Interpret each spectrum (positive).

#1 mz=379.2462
Large, 25-100% at m/z 379.2462 [C22H35O5+ precursor].
Medium, 5-25% at m/z 81.0701 [C6H9+],85.0648 [C5H9O+],93.0698 [C7H9+],95.0856 [C7H11+],107.0854 [C8H11+],109.1013 [C8H13+],119.0857 [C9H11+],121.1010 [C9H13+],123.0804 [C8H11O+],125.0961 [C8H13O+],137.0959 [C9H13O+],167.0704 [C9H11O3+],209.1176 [C12H17O3+],361.2366 [C22H33O4+ (H2O lost)].
Small, 0-5% at m/z 86.8750,95.0493 [C6H7O+],99.0442 [C5H7O2+],99.0806 [C6H11O+],100.9733,125.0598 [C7H9O2+],145.1021 [C11H13+],147.1163 [C11H15+],149.0959 [C10H13O+],223.1325 [C13H19O3+].
Best ion formula, uncertain: C22H35O5+. A better scan would help confirm this. Elutes at 321 s.

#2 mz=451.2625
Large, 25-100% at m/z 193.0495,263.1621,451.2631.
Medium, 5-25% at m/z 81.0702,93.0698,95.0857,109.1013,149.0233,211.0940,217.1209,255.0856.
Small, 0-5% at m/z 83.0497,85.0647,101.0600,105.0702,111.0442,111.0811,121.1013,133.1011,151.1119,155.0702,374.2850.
Fragments with one fitting formula: 109.1013 C8H13+, 95.0857 C7H11+, 93.0698 C7H9+, 81.0702 C6H9+. Elutes at 322 s.

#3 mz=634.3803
Large, 25-100% at m/z 97.1013 [C7H13+],125.0963 [C8H13O+],139.1117 [C9H15O+],189.1124 [C9H17O4+],203.1272 [C10H19O4+],227.1281 [C12H19O4+],241.1430 [C13H21O4+],397.2220 [C21H33O7+],411.2377 [C22H35O7+],415.2317 [C21H35O8+],429.2483 [C22H37O8+].
Medium, 5-25% at m/z 79.0543 [C6H7+],81.0701 [C6H9+],83.0493 [C5H7O+],83.0856 [C6H11+],93.0700 [C7H9+],95.0857 [C7H11+],107.0854 [C8H11+],119.0860 [C9H11+],121.1013 [C9H13+],135.0803 [C9H11O+],149.0966 [C10H13O+],153.0909 [C9H13O2+],171.1012 [C9H15O3+],185.1174 [C10H17O3+],245.1386 [C12H21O5+],295.1155,393.2261,563.3198 [C31H47O9+ (H9NO3 lost)],581.3323 [C31H49O10+ (2 H2O + NH3 lost)],595.6281,599.3434 [C31H51O11+ (H2O + NH3 lost)].
Small, 0-5% at m/z 126.8588.
Best ion formula, uncertain: C31H56NO12+. Elutes at 323 s.

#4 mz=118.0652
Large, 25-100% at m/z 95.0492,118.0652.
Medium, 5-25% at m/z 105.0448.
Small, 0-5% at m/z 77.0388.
Best ion formula, uncertain: C8H8N+. Elutes at 324 s.

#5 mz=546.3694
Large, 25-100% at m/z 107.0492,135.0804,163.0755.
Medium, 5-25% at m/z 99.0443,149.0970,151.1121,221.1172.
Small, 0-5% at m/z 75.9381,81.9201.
Fragments with one fitting formula: 151.1121 C10H15O+, 135.0804 C9H11O+, 107.0492 C7H7O+, 99.0443 C5H7O2+. Candidate ion formulas, none certain: C34H48N3O3+ 0.46. Elutes at 326 s.

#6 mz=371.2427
Large, 25-100% at m/z 83.0857 [C6H11+],97.1013 [C7H13+],107.0857 [C8H11+],109.1013 [C8H13+],125.0963 [C8H13O+],127.1118 [C8H15O+],189.1122 [C9H17O4+],371.2432 [C20H35O6+ precursor].
Medium, 5-25% at m/z 79.0544 [C6H7+],81.0701 [C6H9+],91.0545 [C7H7+],93.0698 [C7H9+],95.0857 [C7H11+],96.0488,111.0809 [C7H11O+],119.0861 [C9H11+],121.1009 [C9H13+],132.8727,153.0917 [C9H13O2+],171.1015 [C9H15O3+],173.1171 [C9H17O3+],199.1329 [C11H19O3+],227.1276 [C12H19O4+],229.1454.
Small, 0-5% at m/z 129.8625,143.1070 [C8H15O2+].
Ion C20H35O6+, likely [M+H]+ of C20H34O6; structure open. Elutes at 328 s.

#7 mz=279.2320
Large, 25-100% at m/z 81.0701 [C6H9+],93.0701 [C7H9+],95.0856 [C7H11+],99.0442 [C5H7O2+],107.0855 [C8H11+],109.1014 [C8H13+],121.1013 [C9H13+],133.1010 [C10H13+],135.1169 [C10H15+],141.0912 [C8H13O2+],203.1801 [C15H23+ (C3H8O2 lost)],243.2107 [C18H27+ (2 H2O lost)],279.2322 [C18H31O2+ precursor].
Medium, 5-25% at m/z 79.0545 [C6H7+],83.0856 [C6H11+],85.0651 [C5H9O+],97.1015 [C7H13+],99.0807 [C6H11O+],105.0700 [C8H9+],109.0650 [C7H9O+],111.0806 [C7H11O+],119.0855 [C9H11+],123.0806 [C8H11O+],123.1170 [C9H15+],125.0965 [C8H13O+],131.0858 [C10H11+],145.1011 [C11H13+],147.1168 [C11H15+],149.1324 [C11H17+],151.1117 [C10H15O+],159.1172,161.1327 [C12H17+],173.1328,187.1482,201.1643 [C15H21+ (C3H10O2 lost)],261.2212 [C18H29O+ (H2O lost)].
Likely the lipid FA 18:3 (C18H30O2, [M+H]+). Elutes at 329 s.

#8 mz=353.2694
Large, 25-100% at m/z 79.0545 [C6H7+],81.0701 [C6H9+],93.0700 [C7H9+],95.0856 [C7H11+],107.0856 [C8H11+],109.1014 [C8H13+],121.1013 [C9H13+],131.0856 [C10H11+],135.1168 [C10H15+],145.1010 [C11H13+],149.1325 [C11H17+],163.1478 [C12H19+],173.1326 [C13H17+],243.2111 [C18H27+],261.2213 [C18H29O+ (C3H8O3 lost)].
Medium, 5-25% at m/z 83.0857 [C6H11+],91.0546 [C7H7+],95.0492 [C6H7O+],97.0648 [C6H9O+],99.0805 [C6H11O+],105.0698 [C8H9+],117.0700 [C9H9+],119.0858 [C9H11+],123.1167 [C9H15+],125.0961 [C8H13O+],133.1010 [C10H13+],137.1332 [C10H17+],147.1173 [C11H15+],149.0962 [C10H13O+],159.1167 [C12H15+],161.1325 [C12H17+],175.1487 [C13H19+],177.1642 [C13H21+],187.1481 [C14H19+],201.1645,233.2268 [C17H29+].
Tentatively the lipid MG 18:3 (C21H36O4, [M+H]+). Elutes at 330 s.

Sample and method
Organism listed for the study: Homo sapiens
Mass spectrometer: Q Exactive
Preparation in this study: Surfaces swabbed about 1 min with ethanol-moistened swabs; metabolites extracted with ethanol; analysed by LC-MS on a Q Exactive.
Extract: ethanol
Material: surface swab
Setting: house
Title: Homechem LCMS data
